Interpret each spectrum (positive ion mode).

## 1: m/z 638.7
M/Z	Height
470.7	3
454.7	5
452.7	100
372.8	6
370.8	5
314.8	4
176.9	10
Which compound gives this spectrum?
Likely inorganic or metal-containing ion. Confidence 0.80. Observed at 5.1 min.

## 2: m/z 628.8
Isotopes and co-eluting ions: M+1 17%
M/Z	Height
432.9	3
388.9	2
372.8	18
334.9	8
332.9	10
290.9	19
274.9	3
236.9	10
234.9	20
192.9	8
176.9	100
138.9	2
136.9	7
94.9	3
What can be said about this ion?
Likely inorganic or metal-containing ion. Confidence 0.80. Observed at 5.1 min.

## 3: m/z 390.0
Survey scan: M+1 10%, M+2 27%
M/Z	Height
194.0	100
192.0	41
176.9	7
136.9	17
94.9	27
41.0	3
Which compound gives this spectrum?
Likely inorganic or metal-containing ion. Confidence 0.80. Observed at 5.0 min.

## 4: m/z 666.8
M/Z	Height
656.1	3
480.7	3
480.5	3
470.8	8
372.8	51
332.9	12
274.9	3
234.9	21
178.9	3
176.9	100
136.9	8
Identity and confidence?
Likely inorganic or metal-containing ion. A better scan would help confirm this. Confidence 0.76. Observed at 5.0 min.

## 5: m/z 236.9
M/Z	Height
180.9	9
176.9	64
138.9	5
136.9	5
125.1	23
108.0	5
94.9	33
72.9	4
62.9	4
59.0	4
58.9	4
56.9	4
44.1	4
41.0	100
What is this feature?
Likely inorganic or metal-containing ion. A better scan would help confirm this. Confidence 0.78. Observed at 5.1 min.

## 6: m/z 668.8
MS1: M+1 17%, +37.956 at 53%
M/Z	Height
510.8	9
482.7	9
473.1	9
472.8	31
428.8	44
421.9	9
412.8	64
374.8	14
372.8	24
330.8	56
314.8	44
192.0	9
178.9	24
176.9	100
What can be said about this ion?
Likely inorganic or metal-containing ion. A better scan would help confirm this. Confidence 0.78. Observed at 5.0 min.

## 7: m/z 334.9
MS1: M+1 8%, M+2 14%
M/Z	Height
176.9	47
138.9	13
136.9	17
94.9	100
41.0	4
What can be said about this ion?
Likely inorganic or metal-containing ion. Confidence 0.80. Observed at 5.0 min.

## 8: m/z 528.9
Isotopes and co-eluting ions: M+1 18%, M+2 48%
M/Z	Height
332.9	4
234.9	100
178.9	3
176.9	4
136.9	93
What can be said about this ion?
Likely inorganic or metal-containing ion. Confidence 0.80. Observed at 5.0 min.

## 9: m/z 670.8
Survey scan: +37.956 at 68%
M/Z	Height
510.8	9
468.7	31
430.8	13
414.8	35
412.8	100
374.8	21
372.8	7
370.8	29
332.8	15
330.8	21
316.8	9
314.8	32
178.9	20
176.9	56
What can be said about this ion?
Likely inorganic or metal-containing ion. Confidence 0.80. Observed at 5.0 min.

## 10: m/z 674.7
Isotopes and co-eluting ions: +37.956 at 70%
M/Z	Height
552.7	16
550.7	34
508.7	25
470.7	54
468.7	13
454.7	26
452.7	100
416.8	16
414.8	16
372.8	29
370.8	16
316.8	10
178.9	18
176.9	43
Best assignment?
Likely inorganic or metal-containing ion. A better scan would help confirm this. Confidence 0.78. Observed at 5.0 min.

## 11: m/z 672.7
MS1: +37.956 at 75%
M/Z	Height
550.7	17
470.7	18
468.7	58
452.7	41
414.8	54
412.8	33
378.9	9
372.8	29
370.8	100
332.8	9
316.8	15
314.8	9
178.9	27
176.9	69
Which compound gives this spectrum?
Likely inorganic or metal-containing ion. Confidence 0.80. Observed at 5.0 min.

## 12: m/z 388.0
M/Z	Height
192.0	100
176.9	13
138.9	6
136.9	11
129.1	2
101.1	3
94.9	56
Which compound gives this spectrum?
Likely inorganic or metal-containing ion. Confidence 0.80. Observed at 5.0 min.

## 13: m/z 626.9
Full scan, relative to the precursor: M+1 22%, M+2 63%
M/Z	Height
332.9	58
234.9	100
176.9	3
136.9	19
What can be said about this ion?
Likely inorganic or metal-containing ion. Confidence 0.80. Observed at 5.0 min.

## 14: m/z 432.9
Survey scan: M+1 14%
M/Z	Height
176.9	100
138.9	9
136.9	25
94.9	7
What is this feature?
Likely inorganic or metal-containing ion. Confidence 0.80. Observed at 5.1 min.

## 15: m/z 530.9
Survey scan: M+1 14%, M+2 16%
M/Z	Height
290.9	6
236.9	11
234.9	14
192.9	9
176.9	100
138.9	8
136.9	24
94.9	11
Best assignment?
Likely inorganic or metal-containing ion. Confidence 0.80. Observed at 5.0 min.

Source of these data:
Organism: Homo sapiens
Acquired on: ABI Sciex 6600 TripleTOF
Study design: Untargeted metabolomics of MCF-7 breast cancer cells comparing control cells with YEATS4 knockdown cells. The study tests how this histone crotonylation reader affects fatty acid metabolism. Pooled QC samples were also run.
Material: breast cancer cells
Strain: MCF-7
Genotype: YEATS4 knockdown
Run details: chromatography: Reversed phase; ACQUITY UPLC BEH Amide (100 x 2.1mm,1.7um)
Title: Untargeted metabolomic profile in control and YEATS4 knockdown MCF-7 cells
